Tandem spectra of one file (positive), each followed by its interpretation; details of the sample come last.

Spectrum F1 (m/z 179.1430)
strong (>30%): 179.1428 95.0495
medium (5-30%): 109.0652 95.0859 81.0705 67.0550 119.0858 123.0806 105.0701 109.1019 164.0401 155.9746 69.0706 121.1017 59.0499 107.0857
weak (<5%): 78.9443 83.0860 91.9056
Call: Likely formula C12H18O ([M+H]+, ion C12H19O+). Confidence 0.84. RT 5.1 min.
Assigned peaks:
- 59.0499 C3H7O+ (C9H12 lost)
- 67.0550 C5H7+ (C7H12O lost)
- 69.0706 C5H9+ (C7H10O lost)
- 81.0705 C6H9+ (C6H10O lost)
- 83.0860 C6H11+ (C6H8O lost)
- 95.0495 C6H7O+ (C6H12 lost)
- 95.0859 C7H11+ (C5H8O lost)
- 105.0701 C8H9+ (C4H10O lost)
- 107.0857 C8H11+ (C4H8O lost)
- 109.0652 C7H9O+ (C5H10 lost)
- 109.1019 C8H13+ (C4H6O lost)
- 119.0858 C9H11+ (C3H8O lost)
- 121.1017 C9H13+ (C3H6O lost)
- 123.0806 C8H11O+ (C4H8 lost)
- 179.1428 C12H19O+ precursor

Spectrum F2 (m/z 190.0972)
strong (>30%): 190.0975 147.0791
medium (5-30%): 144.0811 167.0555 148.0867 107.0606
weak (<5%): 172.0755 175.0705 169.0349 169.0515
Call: Likely formula C10H11N3O ([M+H]+, ion C10H12N3O+). Confidence 0.86. RT 2.9 min.
Assigned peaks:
- 107.0606 C6H7N2+ (C4H5NO lost)
- 147.0791 C8H9N3+•
- 148.0867 C8H10N3+ (C2H2O lost)
- 190.0975 C10H12N3O+ precursor

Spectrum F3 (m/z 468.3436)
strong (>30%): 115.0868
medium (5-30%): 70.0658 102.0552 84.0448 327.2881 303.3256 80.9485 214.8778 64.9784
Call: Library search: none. Formula candidates: C25H46N3O5+ (score 0.25, explains 58%). By mass alone: 115.0868 C5H11N2O+, 102.0552 C4H8NO2+, 84.0448 C4H6NO+. RT 5.6 min.

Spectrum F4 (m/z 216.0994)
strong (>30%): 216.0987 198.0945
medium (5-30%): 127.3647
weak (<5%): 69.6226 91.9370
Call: Composition C11H15NNaO2+; not identified further. This ion alone may not settle the call. RT 2.2 min.

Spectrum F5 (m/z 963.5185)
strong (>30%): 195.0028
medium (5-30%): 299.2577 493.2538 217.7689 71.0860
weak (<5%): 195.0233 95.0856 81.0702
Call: Best ion formula, uncertain: C42H86NaO18P2+. Likely class: Glycerophospholipids. Confidence 0.84. RT 5.4 min.
Assigned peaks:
- 71.0860 C5H11+
- 81.0702 C6H9+
- 95.0856 C7H11+
- 195.0028 C3H9NaO6P+
- 299.2577 C18H35O3+

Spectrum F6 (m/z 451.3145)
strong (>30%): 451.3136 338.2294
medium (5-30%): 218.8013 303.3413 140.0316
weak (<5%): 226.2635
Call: Composition C23H44N2NaO5+; not identified further. This ion alone may not settle the call. RT 5.7 min.

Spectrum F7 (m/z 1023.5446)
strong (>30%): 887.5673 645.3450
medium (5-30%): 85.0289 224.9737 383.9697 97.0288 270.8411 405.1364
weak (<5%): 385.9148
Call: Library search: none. No confident formula. By mass alone: 97.0288 C5H5O2+, 85.0289 C4H5O2+. RT 7.3 min.

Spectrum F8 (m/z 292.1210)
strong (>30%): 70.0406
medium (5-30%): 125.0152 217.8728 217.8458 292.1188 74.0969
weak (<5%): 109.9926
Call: [M+H]+ of C15H18ClN3O; best candidate, uncertain: Uniconazole, CC(C)(C)C(O)C(=Cc1ccc(Cl)cc1)n1cncn1. Confidence 0.64. RT 2.6 min.
Candidates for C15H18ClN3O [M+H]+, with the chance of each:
- 64% Uniconazole, CC(C)(C)C(O)C(=Cc1ccc(Cl)cc1)n1cncn1
- 36% none of these
Assigned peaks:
- 74.0969 C4H12N+
- 125.0152 C7H6Cl+ (C8H13N3O lost)
- 292.1188 C15H19ClN3O+ precursor

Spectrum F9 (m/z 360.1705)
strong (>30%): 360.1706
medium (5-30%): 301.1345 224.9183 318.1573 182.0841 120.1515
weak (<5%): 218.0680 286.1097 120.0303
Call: Likely formula C22H21N3O2 ([M+H]+, ion C22H22N3O2+). Confidence 0.71. RT 3.5 min.
Candidates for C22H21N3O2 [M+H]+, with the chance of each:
- 22% CC(=O)N1CCc2c([nH]c3ccc(C)cc23)C12C(=O)N(C)c1ccccc12
- 7% COc1ccc2[nH]c(-c3cccc4ncccc34)c(CCNC(C)=O)c2c1
- 6% CC(=O)c1cn(CC(=O)NCCc2c[nH]c3ccccc23)c2ccccc12
- 65% none of these
Assigned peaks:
- 182.0841 C12H10N2+•
- 286.1097 C19H14N2O+•
- 301.1345 C20H17N2O+ (C2H5NO lost)
- 360.1706 C22H22N3O2+ precursor

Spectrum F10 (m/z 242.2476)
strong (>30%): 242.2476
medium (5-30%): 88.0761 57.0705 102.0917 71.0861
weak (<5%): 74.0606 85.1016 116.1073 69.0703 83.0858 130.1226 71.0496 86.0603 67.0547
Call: Tentatively Pentadecanamide, CCCCCCCCCCCCCCC(N)=O or a related isomer (C15H31NO, [M+H]+). Likely class: Fatty Acyls. Confidence 0.53. RT 6.0 min.
Candidates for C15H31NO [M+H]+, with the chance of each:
- 29% Pentadecanamide, CCCCCCCCCCCCCCC(N)=O
- 71% none of these
Assigned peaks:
- 57.0705 C4H9+ (C11H23NO lost)
- 67.0547 C5H7+ (C10H25NO lost)
- 69.0703 C5H9+ (C10H23NO lost)
- 71.0496 C4H7O+ (C11H25N lost)
- 71.0861 C5H11+ (C10H21NO lost)
- 74.0606 C3H8NO+ (C12H24 lost)
- 83.0858 C6H11+ (C9H21NO lost)
- 85.1016 C6H13+ (C9H19NO lost)
- 86.0603 C4H8NO+ (C11H24 lost)
- 88.0761 C4H10NO+ (C11H22 lost)
- 102.0917 C5H12NO+ (C10H20 lost)
- 116.1073 C6H14NO+ (C9H18 lost)
- 130.1226 C7H16NO+ (C8H16 lost)
- 242.2476 C15H32NO+ precursor

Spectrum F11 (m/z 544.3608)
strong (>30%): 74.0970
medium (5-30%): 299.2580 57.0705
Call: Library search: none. Formula candidates: C25H55NO9P+ (score 0.57, explains 63%); C30H51NNaO6+ (score 0.08, explains 68%). The first would be C25H54NO9P as [M+H]+. If C25H55NO9P+: assigned ions: 299.2580 C18H35O3+, 74.0970 C4H12N+, 57.0705 C4H9+. RT 5.4 min.

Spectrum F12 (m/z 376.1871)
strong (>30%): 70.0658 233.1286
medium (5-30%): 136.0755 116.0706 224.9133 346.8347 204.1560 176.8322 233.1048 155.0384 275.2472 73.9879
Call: Tentatively Pro-Tyr-Pro, O=C(NC(Cc1ccc(O)cc1)C(=O)N1CCCC1C(=O)O)C1CCCN1 or a related isomer (C19H25N3O5, [M+H]+). Confidence 0.65. RT 1.5 min.
Candidates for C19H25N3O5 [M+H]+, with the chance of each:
- 65% Pro-Tyr-Pro, O=C(NC(Cc1ccc(O)cc1)C(=O)N1CCCC1C(=O)O)C1CCCN1
- 3% Tyr-Pro-Pro, NC(Cc1ccc(O)cc1)C(=O)N1CCCC1C(=O)N1CCCC1C(=O)O
- 32% none of these
Assigned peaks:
- 70.0658 C4H8N+
- 73.9879 CNO3+
- 116.0706 C5H10NO2+
- 136.0755 C8H10NO+
- 233.1286 C13H17N2O2+ (C6H9NO3 lost)

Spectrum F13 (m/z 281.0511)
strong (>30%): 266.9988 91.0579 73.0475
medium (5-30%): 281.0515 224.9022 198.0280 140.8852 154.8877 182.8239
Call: Likely siloxane background ion. Confidence 0.95. RT 8.7 min.

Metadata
Organism or sample type: Bacillus subtilis
MS platform: Q Exactive HF
Preparation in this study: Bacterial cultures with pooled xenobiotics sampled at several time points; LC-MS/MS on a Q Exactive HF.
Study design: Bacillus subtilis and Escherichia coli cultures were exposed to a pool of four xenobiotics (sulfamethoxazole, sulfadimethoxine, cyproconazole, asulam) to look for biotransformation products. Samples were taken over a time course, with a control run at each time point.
Time: time point 8
Method: Q Exactive HF
Data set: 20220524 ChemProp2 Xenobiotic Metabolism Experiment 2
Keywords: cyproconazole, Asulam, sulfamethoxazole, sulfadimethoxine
